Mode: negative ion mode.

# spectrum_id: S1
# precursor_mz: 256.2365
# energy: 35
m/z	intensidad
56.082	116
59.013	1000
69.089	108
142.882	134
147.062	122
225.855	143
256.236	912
Composition C16H31O2-; not identified further. What was isolated is the M+1 isotope of that ion. (p = 0.96). RT 7.9 min.

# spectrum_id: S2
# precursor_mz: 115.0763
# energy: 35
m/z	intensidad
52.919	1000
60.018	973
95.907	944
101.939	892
Best ion formula, uncertain: C6H11O2-. A better scan would help confirm this. Much of the strong signal is not assigned to this ion. The spectrum may be mixed. RT 7.9 min.

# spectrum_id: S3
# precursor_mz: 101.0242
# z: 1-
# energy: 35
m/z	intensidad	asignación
55.977	146
59.014	1000	C2H3O2-
63.012	167
90.963	166
Composition C4H5O3-; not identified further. A better scan would help confirm this. (p = 0.98). RT 7.9 min.

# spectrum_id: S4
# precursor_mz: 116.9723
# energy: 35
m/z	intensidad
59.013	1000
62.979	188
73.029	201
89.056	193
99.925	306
Not annotated. RT 7.9 min.

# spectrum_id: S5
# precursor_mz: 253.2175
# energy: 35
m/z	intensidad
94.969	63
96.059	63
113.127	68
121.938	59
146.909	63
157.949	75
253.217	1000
Best ion formula, uncertain: C16H29O2-. RT 7.9 min.

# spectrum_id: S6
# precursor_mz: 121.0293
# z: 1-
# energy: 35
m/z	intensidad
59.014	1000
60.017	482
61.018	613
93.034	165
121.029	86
Ion C7H5O2-, likely [M-H]- of C7H6O2; structure open. RT 7.9 min.

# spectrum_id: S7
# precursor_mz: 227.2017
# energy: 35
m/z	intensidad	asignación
59.014	1000	C2H3O2-
65.983	62
71.075	64
75.981	58
120.015	57
148.973	91
166.983	186
207.216	70
220.773	63
227.201	758	precursor
Ion C14H27O2-, likely [M-H]- of C14H28O2; structure open. A better scan would help confirm this. (p = 0.89). RT 7.9 min.
Structure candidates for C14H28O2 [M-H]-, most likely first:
Dodecyl acetate, CCCCCCCCCCCCOC(C)=O, p=0.23
other, p=0.77

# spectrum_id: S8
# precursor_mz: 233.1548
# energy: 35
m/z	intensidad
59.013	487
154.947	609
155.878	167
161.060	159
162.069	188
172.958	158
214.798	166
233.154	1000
Composition C15H21O2-; not identified further. A better scan would help confirm this. RT 7.8 min.

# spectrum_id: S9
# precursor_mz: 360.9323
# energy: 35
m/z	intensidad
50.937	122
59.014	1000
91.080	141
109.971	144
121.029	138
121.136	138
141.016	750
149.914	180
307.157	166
Unknown. RT 7.8 min.

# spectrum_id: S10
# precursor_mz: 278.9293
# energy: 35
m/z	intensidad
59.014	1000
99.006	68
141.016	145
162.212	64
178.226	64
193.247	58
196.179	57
Probably not a sample metabolite as such: salt cluster ion, C4H6O8ClNaK-. (p = 0.97). RT 7.8 min.

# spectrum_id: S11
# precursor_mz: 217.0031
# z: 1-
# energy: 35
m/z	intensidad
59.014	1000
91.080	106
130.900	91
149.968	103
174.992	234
Mass differences fit C2H2O to 174.992. RT 7.9 min.

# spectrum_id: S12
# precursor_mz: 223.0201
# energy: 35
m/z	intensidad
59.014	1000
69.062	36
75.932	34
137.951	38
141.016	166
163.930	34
Probably not a sample metabolite as such: salt cluster ion, C6H9O6Na2-. A better scan would help confirm this. (p = 0.95). RT 7.8 min.

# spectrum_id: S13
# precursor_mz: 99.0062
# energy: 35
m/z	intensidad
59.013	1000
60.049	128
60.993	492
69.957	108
Probably not a sample metabolite as such: salt cluster ion, C2H4O3Na-. A better scan would help confirm this. (p = 0.95). RT 7.9 min.

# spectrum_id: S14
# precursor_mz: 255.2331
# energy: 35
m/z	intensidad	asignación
59.014	768	C2H3O2-
107.114	25
116.972	60
255.233	1000	precursor
Ion C16H31O2-, likely [M-H]- of C16H32O2; structure open. (p = 0.71). RT 7.9 min.
Structure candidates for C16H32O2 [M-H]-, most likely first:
tetradecan-2-yl acetate, CCCCCCCCCCCCC(C)OC(C)=O, p=0.05
Tetradecyl acetate, CCCCCCCCCCCCCCOC(C)=O, p=0.05
tetradecan-6-yl acetate, CCCCCCCCC(CCCCC)OC(C)=O, p=0.03
tetradecan-7-yl acetate, CCCCCCCC(CCCCCC)OC(C)=O, p=0.03
other, p=0.84

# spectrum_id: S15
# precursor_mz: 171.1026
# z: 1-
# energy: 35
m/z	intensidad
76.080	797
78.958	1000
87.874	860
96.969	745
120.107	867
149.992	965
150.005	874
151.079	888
Best ion formula, uncertain: C9H15O3-. Much of the strong signal is not assigned to this ion. The spectrum may be mixed. RT 7.9 min.

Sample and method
Species: Vibrio cholerae
Instrument: Thermo Fusion Orbitrap
Material: bacterial cells
Strain: N16961 background
Method: hilic neg
Run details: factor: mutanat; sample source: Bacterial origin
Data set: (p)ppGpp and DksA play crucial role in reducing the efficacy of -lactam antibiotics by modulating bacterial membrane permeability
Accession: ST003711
